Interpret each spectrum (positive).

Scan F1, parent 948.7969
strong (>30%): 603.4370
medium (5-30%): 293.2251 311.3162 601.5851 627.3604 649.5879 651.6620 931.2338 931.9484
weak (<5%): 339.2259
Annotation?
Tentative composition C61H106NO6+. This scan alone may not settle the call. Much of the strong signal is not assigned to this ion. RT = 24.2 min

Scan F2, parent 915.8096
strong (>30%): 602.5526 [C39H72NO3+] 603.4351 631.4951 [C39H67O6+] 632.5806 [C37H78NO6+] 633.6417 659.6108 [C42H79N2O3+] 897.8750
medium (5-30%): 528.5576 529.7751 559.6011 585.6531 601.5472 [C35H73N2O5+] 604.3710 604.9318 605.5405 619.5604 629.6818 630.6676 635.6529 [C46H83+] 658.7432 817.6268 897.2804
Identity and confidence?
Tentative composition C57H107N2O6+. Another ion of the same compound would help confirm this. Confidence 0.64. RT = 27.1 min

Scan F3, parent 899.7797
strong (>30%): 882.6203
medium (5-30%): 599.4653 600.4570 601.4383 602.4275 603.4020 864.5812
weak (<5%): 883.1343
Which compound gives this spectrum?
Tentative composition C57H104NO6+. The selected precursor is its M+1 isotope peak. RT = 23.0 min

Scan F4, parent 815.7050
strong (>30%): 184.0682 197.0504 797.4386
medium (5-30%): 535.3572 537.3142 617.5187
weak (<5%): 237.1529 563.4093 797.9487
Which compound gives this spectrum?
Tentative composition C47H96N2O6P+. RT = 19.7 min

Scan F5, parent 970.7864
strong (>30%): 333.2453 625.4891 649.5145 [C43H69O4+] 953.9013
medium (5-30%): 269.2019 309.2556 [C23H33+] 313.2000 [C17H29O5+] 325.1929 [C25H25+] 343.1625 395.3611 419.4005 499.7694 549.4777 553.3555 [C34H49O6+] 607.6240 623.3906 642.6804 648.0913 651.6785 [C47H87+] 691.7366 [C47H95O2+] 697.7043 [C45H93O4+]
weak (<5%): 648.9095
Which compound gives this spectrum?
Tentative composition C63H104NO6+. Confidence 0.77. RT = 22.6 min

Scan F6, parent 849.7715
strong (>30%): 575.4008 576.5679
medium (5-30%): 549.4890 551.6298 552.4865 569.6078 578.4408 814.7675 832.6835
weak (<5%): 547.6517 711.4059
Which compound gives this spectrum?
Tentative composition C53H102NO6+. The selected precursor is its M+1 isotope peak. RT = 26.7 min

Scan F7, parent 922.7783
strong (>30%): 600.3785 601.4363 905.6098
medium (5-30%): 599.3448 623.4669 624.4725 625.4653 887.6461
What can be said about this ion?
Tentative composition C59H102NO6+. The selected precursor is its M+2 isotope peak. RT = 22.4 min

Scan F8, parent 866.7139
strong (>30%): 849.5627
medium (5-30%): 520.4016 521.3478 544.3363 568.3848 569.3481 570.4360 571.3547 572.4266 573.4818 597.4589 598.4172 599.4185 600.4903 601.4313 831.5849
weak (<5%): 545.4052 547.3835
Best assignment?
Tentative composition C53H97NNaO6+. Another ion of the same compound would help confirm this. Much of the strong signal is not assigned to this ion. RT = 21.0 min

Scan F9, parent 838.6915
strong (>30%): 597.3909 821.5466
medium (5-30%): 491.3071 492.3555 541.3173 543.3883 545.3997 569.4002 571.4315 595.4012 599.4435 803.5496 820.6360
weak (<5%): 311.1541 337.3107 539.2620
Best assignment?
Tentative composition C53H92NO6+. Much of the strong signal is not assigned to this ion. RT = 20.4 min

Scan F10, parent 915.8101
strong (>30%): 898.8057
medium (5-30%): 599.6827 615.6762 [C44H87+] 616.7429 617.4419 618.5045 [C38H68NO5+] 880.8211
weak (<5%): 603.5892
Which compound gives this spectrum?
Tentative composition C57H107N2O6+. Another ion of the same compound would help confirm this. Confidence 0.73. RT = 25.5 min

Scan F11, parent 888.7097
strong (>30%): 595.3962 [C37H55O6+] 871.5624
medium (5-30%): 241.1001 [C19H13+] 259.2229 335.2852 337.2131 [C23H29O2+] 543.3483 567.3577 569.3790 [C35H53O6+] 571.4212 591.4314 593.3755 597.4537 [C38H61O5+] 621.4634 647.5392 [C44H71O3+] 853.6248
weak (<5%): 311.1373
Best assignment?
Tentative composition C57H94NO6+. Confidence 0.57. RT = 20.3 min

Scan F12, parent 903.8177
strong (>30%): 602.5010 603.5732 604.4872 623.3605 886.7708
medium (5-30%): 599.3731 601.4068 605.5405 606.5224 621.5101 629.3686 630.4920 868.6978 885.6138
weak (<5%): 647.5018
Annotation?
Tentative composition C57H108NO6+. The selected precursor is its M+1 isotope peak. RT = 27.8 min

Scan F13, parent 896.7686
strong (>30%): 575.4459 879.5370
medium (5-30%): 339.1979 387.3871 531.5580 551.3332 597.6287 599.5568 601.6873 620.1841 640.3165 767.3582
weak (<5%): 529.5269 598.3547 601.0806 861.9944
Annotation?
Tentative composition C57H102NO6+. Much of the strong signal is not assigned to this ion. RT = 26.6 min

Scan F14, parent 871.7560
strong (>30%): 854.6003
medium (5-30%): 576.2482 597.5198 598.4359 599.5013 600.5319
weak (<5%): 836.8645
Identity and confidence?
Tentative composition C55H100NO6+. The selected precursor is its M+1 isotope peak. RT = 23.6 min

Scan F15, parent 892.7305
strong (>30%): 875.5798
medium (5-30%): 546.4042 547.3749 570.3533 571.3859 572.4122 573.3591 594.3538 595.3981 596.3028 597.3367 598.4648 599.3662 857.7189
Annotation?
Tentative composition C57H98NO6+. This scan alone may not settle the call. Much of the strong signal is not assigned to this ion. RT = 21.1 min

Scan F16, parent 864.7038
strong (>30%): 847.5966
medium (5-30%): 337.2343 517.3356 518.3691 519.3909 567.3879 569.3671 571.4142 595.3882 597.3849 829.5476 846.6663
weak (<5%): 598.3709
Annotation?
Tentative composition C53H95NNaO6+. Another ion of the same compound would help confirm this. Much of the strong signal is not assigned to this ion. RT = 20.5 min

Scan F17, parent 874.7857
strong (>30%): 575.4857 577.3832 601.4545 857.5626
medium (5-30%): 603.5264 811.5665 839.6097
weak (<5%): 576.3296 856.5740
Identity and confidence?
Tentative composition C55H104NO6+. Much of the strong signal is not assigned to this ion. RT = 19.4 min

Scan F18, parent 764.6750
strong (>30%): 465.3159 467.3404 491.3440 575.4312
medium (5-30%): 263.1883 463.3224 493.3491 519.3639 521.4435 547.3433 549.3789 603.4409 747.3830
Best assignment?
Tentative composition C47H90NO6+. RT = 21.7 min

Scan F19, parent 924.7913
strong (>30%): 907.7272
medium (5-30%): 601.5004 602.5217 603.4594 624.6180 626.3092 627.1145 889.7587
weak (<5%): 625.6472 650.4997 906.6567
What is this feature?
Tentative composition C59H104NO6+. The selected precursor is its M+2 isotope peak. RT = 23.3 min

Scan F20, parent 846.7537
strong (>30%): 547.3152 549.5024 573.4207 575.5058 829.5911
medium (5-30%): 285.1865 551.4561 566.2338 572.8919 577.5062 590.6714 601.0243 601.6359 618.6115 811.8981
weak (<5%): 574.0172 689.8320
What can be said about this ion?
C53H100NO6+; most likely C53H96O6 as [M+NH4]+. No structure assigned. Much of the strong signal is not assigned to this ion. RT = 27.8 min

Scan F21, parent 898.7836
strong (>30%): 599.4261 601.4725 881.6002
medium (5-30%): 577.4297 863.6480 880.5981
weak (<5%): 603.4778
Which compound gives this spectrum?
Tentative composition C55H105NNaO6+. Another ion of the same compound would help confirm this. Much of the strong signal is not assigned to this ion. RT = 26.6 min

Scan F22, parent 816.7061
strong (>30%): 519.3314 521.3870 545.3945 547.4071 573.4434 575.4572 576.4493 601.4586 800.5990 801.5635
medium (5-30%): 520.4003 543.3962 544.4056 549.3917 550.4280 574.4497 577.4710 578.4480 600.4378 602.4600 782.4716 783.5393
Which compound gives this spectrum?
Tentative composition C51H94NO6+. Much of the strong signal is not assigned to this ion. RT = 22.5 min

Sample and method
Species: Mus musculus
MS platform: LTQ-FT Thermo Scientific
Study design: Lipid droplets were isolated from hepatocytes of mice that were fed normal chow, fasted, or fed a high-fat diet. Lipidomic profiles of triacylglycerols and phospholipids were compared to see how nutritional stress changes the lipid droplet lipidome.
Genotype: wild type
Method: phospholipid positive mode LC-MS, FT-ICR
Material: hepatocyte lipid droplets
Treatment: fasted, normal chow diet
Title: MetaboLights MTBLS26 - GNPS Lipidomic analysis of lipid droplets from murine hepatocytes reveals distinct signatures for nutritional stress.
Keywords: murine
Repository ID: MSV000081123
